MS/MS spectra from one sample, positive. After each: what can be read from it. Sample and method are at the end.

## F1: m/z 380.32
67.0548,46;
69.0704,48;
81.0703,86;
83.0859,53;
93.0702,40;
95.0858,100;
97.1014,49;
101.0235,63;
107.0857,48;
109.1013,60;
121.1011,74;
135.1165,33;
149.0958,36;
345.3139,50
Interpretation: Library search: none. Formula: undetermined. By mass alone: 149.0958 C10H13O+, 135.1165 C10H15+, 109.1013 C8H13+, 107.0857 C8H11+, 101.0235 C4H5O3+, 97.1014 C7H13+, 95.0858 C7H11+, 93.0702 C7H9+. Elutes at 3385 s.

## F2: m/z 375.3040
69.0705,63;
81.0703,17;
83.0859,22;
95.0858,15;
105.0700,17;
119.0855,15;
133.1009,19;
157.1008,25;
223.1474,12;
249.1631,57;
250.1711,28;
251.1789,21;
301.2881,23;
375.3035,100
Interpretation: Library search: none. Formula: undetermined. By mass alone: 157.1008 C12H13+, 133.1009 C10H13+, 119.0855 C9H11+, 105.0700 C8H9+, 95.0858 C7H11+. Elutes at 3386 s.

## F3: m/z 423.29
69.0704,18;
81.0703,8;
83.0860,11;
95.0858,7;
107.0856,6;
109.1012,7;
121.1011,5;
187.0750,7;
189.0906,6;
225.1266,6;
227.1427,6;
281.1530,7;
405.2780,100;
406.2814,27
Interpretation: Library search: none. Formula: undetermined. By mass alone: 109.1012 C8H13+, 107.0856 C8H11+, 95.0858 C7H11+. Elutes at 3386 s.

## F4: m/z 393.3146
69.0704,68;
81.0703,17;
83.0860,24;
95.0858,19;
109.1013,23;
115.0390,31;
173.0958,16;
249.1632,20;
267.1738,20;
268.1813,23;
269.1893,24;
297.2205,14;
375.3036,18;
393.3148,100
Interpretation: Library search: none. Formula: undetermined. By mass alone: 115.0390 C5H7O3+, 109.1013 C8H13+, 95.0858 C7H11+. Elutes at 3387 s.

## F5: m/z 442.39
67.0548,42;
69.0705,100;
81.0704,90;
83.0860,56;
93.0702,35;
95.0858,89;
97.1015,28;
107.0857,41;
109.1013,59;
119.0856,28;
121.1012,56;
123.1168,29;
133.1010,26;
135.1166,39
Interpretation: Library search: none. Formula: undetermined. By mass alone: 135.1166 C10H15+, 133.1010 C10H13+, 123.1168 C9H15+, 119.0856 C9H11+, 109.1013 C8H13+, 107.0857 C8H11+, 97.1015 C7H13+, 95.0858 C7H11+, 93.0702 C7H9+. Elutes at 3387 s.

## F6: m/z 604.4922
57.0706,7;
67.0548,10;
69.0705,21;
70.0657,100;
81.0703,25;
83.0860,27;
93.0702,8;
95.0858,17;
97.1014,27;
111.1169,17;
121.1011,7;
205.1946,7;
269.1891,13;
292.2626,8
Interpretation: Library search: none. Formula: undetermined. By mass alone: 111.1169 C8H15+, 97.1014 C7H13+, 95.0858 C7H11+, 93.0702 C7H9+. Elutes at 3387 s.

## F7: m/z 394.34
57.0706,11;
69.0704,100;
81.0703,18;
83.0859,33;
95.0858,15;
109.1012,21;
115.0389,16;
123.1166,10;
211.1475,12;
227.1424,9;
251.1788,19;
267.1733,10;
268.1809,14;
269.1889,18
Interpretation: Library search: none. Formula: undetermined. By mass alone: 123.1166 C9H15+, 115.0389 C5H7O3+, 109.1012 C8H13+, 95.0858 C7H11+. Elutes at 3388 s.

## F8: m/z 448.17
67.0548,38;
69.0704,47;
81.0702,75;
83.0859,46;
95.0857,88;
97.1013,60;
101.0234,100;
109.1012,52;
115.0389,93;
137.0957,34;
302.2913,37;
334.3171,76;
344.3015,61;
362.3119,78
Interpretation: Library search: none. Formula: undetermined. By mass alone: 137.0957 C9H13O+, 115.0389 C5H7O3+, 109.1012 C8H13+, 101.0234 C4H5O3+, 97.1013 C7H13+, 95.0857 C7H11+, 83.0859 C6H11+, 81.0702 C6H9+. Elutes at 3388 s.

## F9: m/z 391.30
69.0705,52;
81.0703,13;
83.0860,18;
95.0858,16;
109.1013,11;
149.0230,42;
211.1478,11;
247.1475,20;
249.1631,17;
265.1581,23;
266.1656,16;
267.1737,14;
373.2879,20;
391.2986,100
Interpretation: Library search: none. Formula: undetermined. By mass alone: 109.1013 C8H13+, 95.0858 C7H11+. Elutes at 3389 s.

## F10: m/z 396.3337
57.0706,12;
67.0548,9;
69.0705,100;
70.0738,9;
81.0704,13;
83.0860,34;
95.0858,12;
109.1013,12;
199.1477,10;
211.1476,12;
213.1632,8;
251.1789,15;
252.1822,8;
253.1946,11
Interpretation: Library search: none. Formula: undetermined. By mass alone: 109.1013 C8H13+, 95.0858 C7H11+. Elutes at 3389 s.

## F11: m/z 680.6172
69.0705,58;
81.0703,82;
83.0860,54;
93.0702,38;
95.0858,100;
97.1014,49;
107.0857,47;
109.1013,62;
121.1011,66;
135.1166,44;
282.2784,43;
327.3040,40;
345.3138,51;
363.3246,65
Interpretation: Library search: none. Formula: undetermined. By mass alone: 135.1166 C10H15+, 109.1013 C8H13+, 107.0857 C8H11+, 97.1014 C7H13+, 95.0858 C7H11+, 93.0702 C7H9+. Elutes at 3389 s.

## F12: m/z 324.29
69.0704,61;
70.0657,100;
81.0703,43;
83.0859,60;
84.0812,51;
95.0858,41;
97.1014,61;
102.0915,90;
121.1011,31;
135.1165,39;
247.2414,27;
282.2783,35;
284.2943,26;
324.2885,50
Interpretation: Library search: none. Formula: undetermined. By mass alone: 135.1165 C10H15+, 102.0915 C5H12NO+, 97.1014 C7H13+, 95.0858 C7H11+. Elutes at 3389 s.

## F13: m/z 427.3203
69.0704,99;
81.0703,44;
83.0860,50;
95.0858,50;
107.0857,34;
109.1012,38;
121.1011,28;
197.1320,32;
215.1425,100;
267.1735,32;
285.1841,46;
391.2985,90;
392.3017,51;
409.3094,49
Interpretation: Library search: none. Formula: undetermined. By mass alone: 109.1012 C8H13+, 107.0857 C8H11+, 95.0858 C7H11+. Elutes at 3390 s.

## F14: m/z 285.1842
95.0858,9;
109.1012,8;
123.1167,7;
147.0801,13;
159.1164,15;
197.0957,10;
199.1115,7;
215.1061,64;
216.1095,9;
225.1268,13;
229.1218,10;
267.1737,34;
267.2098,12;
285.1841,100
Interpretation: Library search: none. Formula: undetermined. By mass alone: 159.1164 C12H15+, 123.1167 C9H15+, 109.1012 C8H13+, 95.0858 C7H11+. Elutes at 3390 s.

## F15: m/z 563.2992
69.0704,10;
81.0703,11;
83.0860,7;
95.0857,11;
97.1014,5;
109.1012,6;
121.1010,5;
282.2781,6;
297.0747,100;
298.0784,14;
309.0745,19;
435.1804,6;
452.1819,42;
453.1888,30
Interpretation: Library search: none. Formula: undetermined. By mass alone: 109.1012 C8H13+, 95.0857 C7H11+. Elutes at 3390 s.

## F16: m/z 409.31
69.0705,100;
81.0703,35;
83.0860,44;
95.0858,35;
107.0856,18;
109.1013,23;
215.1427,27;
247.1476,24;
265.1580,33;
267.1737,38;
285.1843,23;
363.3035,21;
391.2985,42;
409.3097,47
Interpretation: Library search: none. Formula: undetermined. By mass alone: 109.1013 C8H13+, 107.0856 C8H11+, 95.0858 C7H11+. Elutes at 3391 s.

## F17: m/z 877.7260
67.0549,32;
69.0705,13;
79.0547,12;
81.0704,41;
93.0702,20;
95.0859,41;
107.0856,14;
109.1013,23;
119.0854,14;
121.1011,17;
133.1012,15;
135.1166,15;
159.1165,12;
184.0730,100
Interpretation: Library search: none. Formula: undetermined. By mass alone: 159.1165 C12H15+, 135.1166 C10H15+, 133.1012 C10H13+, 119.0854 C9H11+, 109.1013 C8H13+, 107.0856 C8H11+, 95.0859 C7H11+, 93.0702 C7H9+. Elutes at 3391 s.

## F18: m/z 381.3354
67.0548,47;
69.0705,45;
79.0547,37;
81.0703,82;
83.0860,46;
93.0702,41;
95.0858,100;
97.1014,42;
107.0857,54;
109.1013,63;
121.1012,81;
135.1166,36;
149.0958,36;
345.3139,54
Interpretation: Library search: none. Formula: undetermined. By mass alone: 149.0958 C10H13O+, 135.1166 C10H15+, 109.1013 C8H13+, 107.0857 C8H11+, 97.1014 C7H13+, 95.0858 C7H11+, 93.0702 C7H9+. Elutes at 3392 s.

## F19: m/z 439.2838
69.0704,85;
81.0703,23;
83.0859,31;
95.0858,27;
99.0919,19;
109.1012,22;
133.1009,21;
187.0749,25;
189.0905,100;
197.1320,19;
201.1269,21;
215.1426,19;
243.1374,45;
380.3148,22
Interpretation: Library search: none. Formula: undetermined. By mass alone: 133.1009 C10H13+, 109.1012 C8H13+, 99.0919 C5H11N2+, 95.0858 C7H11+. Elutes at 3392 s.

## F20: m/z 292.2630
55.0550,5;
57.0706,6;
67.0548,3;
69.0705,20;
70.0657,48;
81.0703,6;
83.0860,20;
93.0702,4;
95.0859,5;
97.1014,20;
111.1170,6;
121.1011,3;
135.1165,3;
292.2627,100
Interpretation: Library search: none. Formula: undetermined. By mass alone: 135.1165 C10H15+, 111.1170 C8H15+, 97.1014 C7H13+, 95.0859 C7H11+. Elutes at 3392 s.

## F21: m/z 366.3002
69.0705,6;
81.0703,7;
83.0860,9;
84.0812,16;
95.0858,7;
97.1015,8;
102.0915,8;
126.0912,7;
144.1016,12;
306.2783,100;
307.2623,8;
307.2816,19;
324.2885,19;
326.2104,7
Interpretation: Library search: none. Formula: undetermined. By mass alone: 144.1016 C7H14NO2+, 126.0912 C7H12NO+, 102.0915 C5H12NO+, 97.1015 C7H13+, 95.0858 C7H11+. Elutes at 3393 s.

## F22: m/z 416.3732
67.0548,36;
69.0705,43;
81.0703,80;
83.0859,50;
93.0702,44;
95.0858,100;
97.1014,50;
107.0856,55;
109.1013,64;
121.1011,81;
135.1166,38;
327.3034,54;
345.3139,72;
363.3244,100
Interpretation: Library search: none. Formula: undetermined. By mass alone: 135.1166 C10H15+, 109.1013 C8H13+, 107.0856 C8H11+, 97.1014 C7H13+, 95.0858 C7H11+, 93.0702 C7H9+. Elutes at 3394 s.

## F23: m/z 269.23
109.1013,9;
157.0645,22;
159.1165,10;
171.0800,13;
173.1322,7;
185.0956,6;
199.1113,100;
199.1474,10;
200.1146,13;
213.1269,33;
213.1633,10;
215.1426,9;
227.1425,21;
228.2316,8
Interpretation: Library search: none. Formula: undetermined. By mass alone: 109.1013 C8H13+. Elutes at 3394 s.

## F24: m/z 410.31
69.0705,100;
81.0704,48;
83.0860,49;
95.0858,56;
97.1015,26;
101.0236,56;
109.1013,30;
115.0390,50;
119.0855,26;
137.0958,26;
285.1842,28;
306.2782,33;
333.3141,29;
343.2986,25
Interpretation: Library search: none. Formula: undetermined. By mass alone: 137.0958 C9H13O+, 119.0855 C9H11+, 115.0390 C5H7O3+, 109.1013 C8H13+, 101.0236 C4H5O3+, 97.1015 C7H13+, 95.0858 C7H11+. Elutes at 3394 s.

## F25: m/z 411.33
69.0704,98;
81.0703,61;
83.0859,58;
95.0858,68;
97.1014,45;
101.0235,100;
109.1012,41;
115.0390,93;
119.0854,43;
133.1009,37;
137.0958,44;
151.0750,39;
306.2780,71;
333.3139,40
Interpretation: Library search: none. Formula: undetermined. By mass alone: 137.0958 C9H13O+, 133.1009 C10H13+, 119.0854 C9H11+, 115.0390 C5H7O3+, 109.1012 C8H13+, 101.0235 C4H5O3+, 97.1014 C7H13+, 95.0858 C7H11+. Elutes at 3395 s.

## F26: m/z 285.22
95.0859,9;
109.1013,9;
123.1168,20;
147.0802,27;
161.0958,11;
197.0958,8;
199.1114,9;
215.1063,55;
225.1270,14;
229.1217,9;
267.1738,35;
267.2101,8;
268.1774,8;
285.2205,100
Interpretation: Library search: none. Formula: undetermined. By mass alone: 123.1168 C9H15+, 109.1013 C8H13+. Elutes at 3395 s.

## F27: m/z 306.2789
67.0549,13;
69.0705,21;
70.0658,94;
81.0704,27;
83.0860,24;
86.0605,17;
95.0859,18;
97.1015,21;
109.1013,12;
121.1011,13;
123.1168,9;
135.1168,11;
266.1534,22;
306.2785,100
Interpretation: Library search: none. Formula: undetermined. By mass alone: 135.1168 C10H15+, 123.1168 C9H15+, 109.1013 C8H13+. Elutes at 3395 s.

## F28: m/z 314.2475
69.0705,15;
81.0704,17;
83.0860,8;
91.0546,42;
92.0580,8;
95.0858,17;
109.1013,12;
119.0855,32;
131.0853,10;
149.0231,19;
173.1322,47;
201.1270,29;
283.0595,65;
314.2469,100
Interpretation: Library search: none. Formula: undetermined. By mass alone: 173.1322 C13H17+, 131.0853 C10H11+, 119.0855 C9H11+, 109.1013 C8H13+, 95.0858 C7H11+. Elutes at 3396 s.

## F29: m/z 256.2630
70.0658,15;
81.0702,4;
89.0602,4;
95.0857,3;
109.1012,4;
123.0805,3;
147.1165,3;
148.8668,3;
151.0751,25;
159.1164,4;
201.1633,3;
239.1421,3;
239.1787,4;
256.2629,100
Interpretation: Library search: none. Formula: undetermined. Elutes at 3396 s.

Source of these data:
Sample origin: Aspergillus wentii
MS platform: Q Exactive
Project: FAC-MS A terreus
